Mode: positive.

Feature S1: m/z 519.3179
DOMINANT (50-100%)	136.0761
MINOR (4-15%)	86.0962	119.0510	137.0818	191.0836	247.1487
Small ions: 136.0761 C8H10NO+, 86.0962 C5H12N+. Commonly read as 136.0761 (tyrosine immonium), though other structures fit. Observed at 5.8 min.

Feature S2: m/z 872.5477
DOMINANT (50-100%)	327.2285 [C17H31N2O4+]	440.3124 [C23H42N3O5+]
MAJOR (15-50%)	320.1620	441.3143	553.3945
MINOR (4-15%)	86.0977	155.0809 [C7H11N2O2+]	321.1634	328.2292	433.2429	554.3991	870.4243
C45H74N7O10+; most likely C45H73N7O10 as [M+H]+. No structure assigned. Class: Carboxylic acids and derivatives. (p = 0.80). Observed at 6.2 min.

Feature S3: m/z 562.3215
DOMINANT (50-100%)	449.2381 [C20H34N4NaO6+ (C6H11NO lost)]	562.3221 [precursor]
MAJOR (15-50%)	450.2404
MINOR (4-15%)	147.0452 [C9H7O2+]	163.0390	267.1306 [C8H19N4O6+]	336.1560 [C16H22N3O5+]	403.2337
TRACE (0-4%)	137.0601 [C8H9O2+]	159.0903 [C8H12N2Na+]	177.0557 [C10H9O3+]	204.0724 [C5H10N5O4+]	207.1114 [C9H16N2NaO2+]	226.1172 [C8H17N3NaO3+]	318.1455 [C16H20N3O4+]	431.2318	559.1962	560.2619
C26H45N5NaO7+; most likely C26H45N5O7 as [M+Na]+. No structure assigned. (p = 0.88). Observed at 4.7 min.

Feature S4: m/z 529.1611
DOMINANT (50-100%)	163.0391
MAJOR (15-50%)	164.0432
MINOR (4-15%)	135.0437 [C8H7O2+]	137.0620	145.0297	177.0607	238.0927	245.1125	259.1100	278.0806	304.1058	334.1094	338.1124	350.1070	367.1277	526.2073	527.1885	527.2379
Tentative composition C29H25N2O8+. (p = 0.57). Observed at 4.7 min.

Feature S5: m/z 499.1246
DOMINANT (50-100%)	163.0390
MAJOR (15-50%)	145.0306	164.0418	497.1912
MINOR (4-15%)	123.0461	135.0444 [C8H7O2+]	137.0626	151.0780	177.0560	178.0581	195.0892	215.1486	311.1457	319.0788	322.1063	496.1748	497.1317	497.2461
C25H23O11+; most likely C25H22O11 as [M+H]+. No structure assigned. (p = 0.72). Observed at 3.9 min.
Candidates, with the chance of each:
  Isochlorogenic acid A, O=C(C=Cc1ccc(O)c(O)c1)OC1CC(O)(C(=O)O)CC(OC(=O)C=Cc2ccc(O)c(O)c2)C1O as [M+H-H2O]+ (0.10)
  3,4-Dicaffeoyl-1,5-quinolactone, O=C(C=Cc1ccc(O)c(O)c1)OC1CC2(O)CC(OC2=O)C1OC(=O)C=Cc1ccc(O)c(O)c1 as [M+H]+ (0.08)
  Cynarin, O=C(C=Cc1ccc(O)c(O)c1)OC1CC(OC(=O)C=Cc2ccc(O)c(O)c2)(C(=O)O)CC(O)C1O as [M+H-H2O]+ (0.05)
  3,4-di-O-caffeoylquinic acid, O=C(C=Cc1ccc(O)c(O)c1)OC1CC(O)(C(=O)O)CC(O)C1OC(=O)C=Cc1ccc(O)c(O)c1 as [M+H-H2O]+ (0.04)
  other (0.73)

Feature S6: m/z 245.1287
DOMINANT (50-100%)	120.0807 [C8H10N+ (C6H7NO2 lost)]	154.0740 [C7H10N2O2+•]
MAJOR (15-50%)	172.1128 [C12H14N+ (C2H3NO2 lost)]
MINOR (4-15%)	70.0668	98.0605 [C5H8NO+ (C9H9NO lost)]	103.0532	126.0783	137.0737	148.0738	153.0651	155.0774	217.1349	245.1279 [precursor]
TRACE (0-4%)	121.0860	125.0697	156.0823	226.0875	228.1063
Likely cyclo(L-Phe-D-Pro), O=C1NC(Cc2ccccc2)C(=O)N2CCCC12 or a close isomer (C14H16N2O2, [M+H]+). Class: Carboxylic acids and derivatives. (p = 0.82). Observed at 3.5 min.
Candidates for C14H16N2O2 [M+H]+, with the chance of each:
  cyclo(L-Phe-D-Pro), O=C1NC(Cc2ccccc2)C(=O)N2CCCC12 (0.82)
  other (0.18)

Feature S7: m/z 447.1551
DOMINANT (50-100%)	163.0394
MAJOR (15-50%)	81.0351	130.0653 [C9H8N+]	268.0967 [C16H14NO3+ (C9H9NO3 lost)]	359.1398 [C22H19N2O3+ (C3H4O3 lost)]
MINOR (4-15%)	117.0338 [C8H5O+]	135.0424	145.0287 [C9H5O2+]	164.0432	188.0681	196.0752 [C13H10NO+]	208.0755 [C14H10NO+]	210.0905	222.0924 [C15H12NO+]	243.0714	285.1227	349.1727	360.1429
C25H23N2O6+; most likely C25H22N2O6 as [M+H]+. No structure assigned. Class: Carboxylic acids and derivatives. (p = 0.86). Observed at 5.1 min.
Candidates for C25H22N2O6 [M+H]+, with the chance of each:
  O=C(O)C(Cc1c[nH]c2ccccc12)N(Cc1ccco1)C(=O)C=Cc1ccc(O)c(O)c1 (in silico) (0.19)
  other (0.81)

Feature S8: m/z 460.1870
DOMINANT (50-100%)	274.1076 [C15H16NO4+ (C11H10N2O lost)]	460.1872
MAJOR (15-50%)	163.0390	215.0942 [C13H13NO2+•]	228.1041	275.1108
MINOR (4-15%)	145.0281 [C9H5O2+]	159.0946	195.0843	216.0999	228.0654 [C13H10NO3+]	229.0891	245.1358	258.1211	270.0780	457.1686	457.2115	458.1820
Tentative composition C26H26N3O5+. (p = 0.55). Observed at 3.6 min.

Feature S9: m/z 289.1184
DOMINANT (50-100%)	229.0973 [C13H13N2O2+ (C2H4O2 lost)]
MAJOR (15-50%)	230.1039	289.1169 [precursor]
MINOR (4-15%)	213.1014	231.1082	243.1120	244.1212	271.1066
TRACE (0-4%)	135.0929	178.0856	183.0923	211.0873	214.0754	215.0862	228.0977	244.0965	287.1427
Tentative composition C15H17N2O4+. This spectrum alone may not be enough to confirm it. (p = 0.79). Observed at 3.5 min.
Candidates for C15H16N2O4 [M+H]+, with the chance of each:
  Apaziquone, Cn1c(C=CCO)c(CO)c2c1C(=O)C=C(N1CC1)C2=O (0.19)
  CC1=NC(=Cc2[nH]c(C)c(C(=O)O)c2C)C(C)=C1C(=O)O (0.03)
  other (0.78)

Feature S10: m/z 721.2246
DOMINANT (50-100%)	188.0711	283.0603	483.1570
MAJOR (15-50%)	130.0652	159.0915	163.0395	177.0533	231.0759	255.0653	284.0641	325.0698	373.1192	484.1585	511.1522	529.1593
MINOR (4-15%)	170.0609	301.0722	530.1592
Formula candidates: C28H41N4O16S+ 0.12. Small ions: 159.0915 C10H11N2+, 130.0652 C9H8N+. Commonly read as 159.0915 (tryptophan immonium), 130.0652 (indole methylene), though other structures fit. Observed at 4.0 min.

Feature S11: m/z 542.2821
DOMINANT (50-100%)	195.0880 [C8H11N4O2+]
MAJOR (15-50%)	177.0549 [C10H9O3+]
MINOR (4-15%)	86.0983	134.0451 [C4H8NO4+]	137.0611	138.0676 [C8H10O2+•]	163.0392	196.0913	197.1282 [C10H17N2O2+]	205.0841	281.0451 [C16H9O5+]	337.1050	338.2086 [C17H28N3O4+]	366.2454	384.2549	523.1848	539.2297	540.2356
C24H40N5O9+; most likely C24H39N5O9 as [M+H]+. No structure assigned. A better scan would help confirm this. (p = 0.88). Observed at 3.9 min.

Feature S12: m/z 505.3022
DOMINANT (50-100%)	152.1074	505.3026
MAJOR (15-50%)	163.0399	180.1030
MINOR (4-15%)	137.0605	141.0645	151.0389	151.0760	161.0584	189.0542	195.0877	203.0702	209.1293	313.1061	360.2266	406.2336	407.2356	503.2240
Small ions: 152.1074 C9H14NO+, 151.0760 C9H11O2+, 151.0389 C8H7O3+, 137.0605 C8H9O2+. Observed at 4.1 min.

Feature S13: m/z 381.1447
DOMINANT (50-100%)	145.0287 [C9H5O2+]	177.0549 [C10H9O3+]
MINOR (4-15%)	117.0337 [C8H5O+]	146.0316	149.0596 [C9H9O2+]	178.0584
TRACE (0-4%)	89.0391
Likely COc1cc(C=CC(=O)NC(Cc2c[nH]c3ccccc23)C(=O)O)ccc1O or a close isomer (C21H20N2O5, [M+H]+). (p = 0.83). Observed at 4.8 min.
Candidates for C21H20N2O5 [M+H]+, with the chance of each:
  COc1cc(C=CC(=O)NC(Cc2c[nH]c3ccccc23)C(=O)O)ccc1O (0.45)
  COc1cc(C=CC(=O)OC(=O)C(N)Cc2c[nH]c3ccccc23)ccc1O (in silico) (0.05)
  other (0.50)

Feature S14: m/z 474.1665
DOMINANT (50-100%)	163.0391	295.1072	312.1337
MAJOR (15-50%)	223.0865 [C14H11N2O+]	237.1030 [C15H13N2O+]	251.1174 [C16H15N2O+]	267.1133 [C16H15N2O2+]	277.0969 [C17H13N2O2+ (C9H11NO4 lost)]	474.1670
MINOR (4-15%)	135.0449 [C8H7O2+]	145.0298	164.0430	249.1033 [C16H13N2O+]	266.1280	270.0779	296.1113	313.1353	472.1654
C26H24N3O6+; most likely C26H23N3O6 as [M+H]+. No structure assigned. (p = 0.75). Observed at 3.7 min.

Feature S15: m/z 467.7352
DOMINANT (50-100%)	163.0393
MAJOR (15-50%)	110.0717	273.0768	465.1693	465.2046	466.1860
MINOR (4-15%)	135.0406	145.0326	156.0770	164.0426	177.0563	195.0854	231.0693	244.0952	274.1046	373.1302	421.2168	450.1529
Small ions: 156.0770 C6H10N3O2+, 110.0717 C5H8N3+. Commonly read as 110.0717 (histidine immonium), though other structures fit. Observed at 3.5 min.

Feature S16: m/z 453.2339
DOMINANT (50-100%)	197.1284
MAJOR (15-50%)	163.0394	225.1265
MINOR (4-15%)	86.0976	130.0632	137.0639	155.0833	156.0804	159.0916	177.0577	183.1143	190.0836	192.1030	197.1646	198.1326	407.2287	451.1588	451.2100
Small ions: 159.0916 C10H11N2+. Observed at 4.5 min.

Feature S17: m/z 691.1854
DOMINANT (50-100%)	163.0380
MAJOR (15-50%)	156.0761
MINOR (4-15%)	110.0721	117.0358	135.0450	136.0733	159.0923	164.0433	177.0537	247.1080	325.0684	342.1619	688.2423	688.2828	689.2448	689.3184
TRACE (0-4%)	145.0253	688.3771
The ion is C32H35O17+. A better scan would help confirm this. Observed at 3.8 min.

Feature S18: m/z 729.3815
DOMINANT (50-100%)	245.1132 [C10H17N2O5+]
MAJOR (15-50%)	120.0815 [C8H10N+]	147.0443 [C9H7O2+]	246.1154	372.1922 [C20H26N3O4+]
MINOR (4-15%)	86.0981	121.0838	163.0384	227.1019	344.1965	358.1932	726.2659
TRACE (0-4%)	70.0671	177.0545	197.1309	290.1202	457.2746	727.2702
C36H53N6O10+; most likely C36H52N6O10 as [M+H]+. No structure assigned. Class: Polypeptides. (p = 0.73). Observed at 4.7 min.

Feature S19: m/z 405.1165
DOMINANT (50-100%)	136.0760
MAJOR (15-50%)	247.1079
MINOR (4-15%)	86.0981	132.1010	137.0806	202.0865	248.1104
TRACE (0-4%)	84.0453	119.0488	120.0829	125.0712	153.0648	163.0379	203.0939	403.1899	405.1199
The ion is C18H22NaO9+. This ion alone may not settle the call. Some main peaks are unassigned, so the spectrum may be mixed. Observed at 3.8 min.

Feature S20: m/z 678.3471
DOMINANT (50-100%)	678.3466 [precursor]
MAJOR (15-50%)	565.2654
MINOR (4-15%)	382.1750 [C19H25N3NaO4+]	422.2065 [C22H29N3NaO4+]	495.2576 [C25H36N4NaO5+ (C9H13NO3 lost)]	566.2678
TRACE (0-4%)	383.1800	468.2132 [C25H30N3O6+]	469.2211	496.2603	564.2787 [C28H39N5NaO6+ (C6H10O2 lost)]	567.2681
Tentative composition C34H49N5NaO8+. (p = 0.60). Observed at 5.7 min.

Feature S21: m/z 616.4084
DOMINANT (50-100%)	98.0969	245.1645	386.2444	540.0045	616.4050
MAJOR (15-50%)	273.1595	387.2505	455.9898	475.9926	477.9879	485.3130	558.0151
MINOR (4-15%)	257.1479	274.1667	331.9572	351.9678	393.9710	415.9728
Small ions: 98.0969 C6H12N+. Observed at 4.8 min.

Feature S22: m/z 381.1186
DOMINANT (50-100%)	145.0280 [C9H5O2+]	177.0549 [C10H9O3+]
MAJOR (15-50%)	163.0382
MINOR (4-15%)	117.0337 [C8H5O+]	120.0797	121.0613	135.0450 [C8H7O2+]	147.0453 [C9H7O2+]	149.0615	159.0479	161.0571	161.1042	189.0572	199.0867	270.0884	337.1313	378.1332	379.1734
C18H21O9+; most likely C18H20O9 as [M+H]+. No structure assigned. Class: Cinnamic acids and derivatives. (p = 0.81). Observed at 3.7 min.

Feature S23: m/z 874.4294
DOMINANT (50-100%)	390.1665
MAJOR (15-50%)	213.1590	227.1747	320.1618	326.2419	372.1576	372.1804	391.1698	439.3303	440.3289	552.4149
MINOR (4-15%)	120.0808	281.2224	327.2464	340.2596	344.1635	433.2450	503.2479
Small ions: 120.0808 C8H10N+. Observed at 5.1 min.

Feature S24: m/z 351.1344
DOMINANT (50-100%)	147.0435 [C9H7O2+]
MAJOR (15-50%)	119.0504 [C8H7O+]
MINOR (4-15%)	138.0674	148.0479	149.0573	177.0570	206.1307	257.0875	279.1109	293.1296 [C18H17N2O2+ (C2H2O2 lost)]	349.1514	351.1333 [precursor]
Tentatively O=C(C=Cc1ccc(O)cc1)NC(Cc1c[nH]c2ccccc12)C(=O)O or a related isomer (C20H18N2O4, [M+H]+). (p = 0.51). Observed at 4.6 min.
Candidates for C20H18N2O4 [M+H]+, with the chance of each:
  O=C(C=Cc1ccc(O)cc1)NC(Cc1c[nH]c2ccccc12)C(=O)O (0.35)
  NC(Cc1c[nH]c2ccccc12)C(=O)OC(=O)C=Cc1ccc(O)cc1 (0.05)
  other (0.60)

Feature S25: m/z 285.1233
DOMINANT (50-100%)	195.0914 [C13H11N2+ (C3H6O3 lost)]
MAJOR (15-50%)	229.0982 [C13H13N2O2+ (C3H4O lost)]	230.1040	285.1240 [precursor]
MINOR (4-15%)	136.0752 [C8H10NO+ (C8H7NO2 lost)]	177.0553 [C10H9O3+ (C6H8N2 lost)]	183.0948	196.0934	206.0873	207.0934	213.1015	223.0827	224.0931	239.1146	243.1178	268.0858	271.1183	283.1049
C16H17N2O3+; most likely C16H16N2O3 as [M+H]+. No structure assigned. (p = 0.77). Observed at 3.5 min.

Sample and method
Sample origin: Coffea arabica
Mass spectrometer: maXis
Preparation in this study: Solid coffee extracted in ethanol-water 19:1, brewed coffee in ethanol-water 9:1 (FoodOmics protocol); sulfadimethoxine internal standard; C18 reverse-phase UHPLC, Bruker maXis Impact HD, ESI positive, MS/MS.
Sample: latitude and longitude as deposited: 32.87 N, 117.23 W; method: C18 reverse phase UHPLC, maXis Impact HD, ESI positive; coffee form: ground; material: brewed liquid coffee; extract: ethanol-water (9:1)
Study: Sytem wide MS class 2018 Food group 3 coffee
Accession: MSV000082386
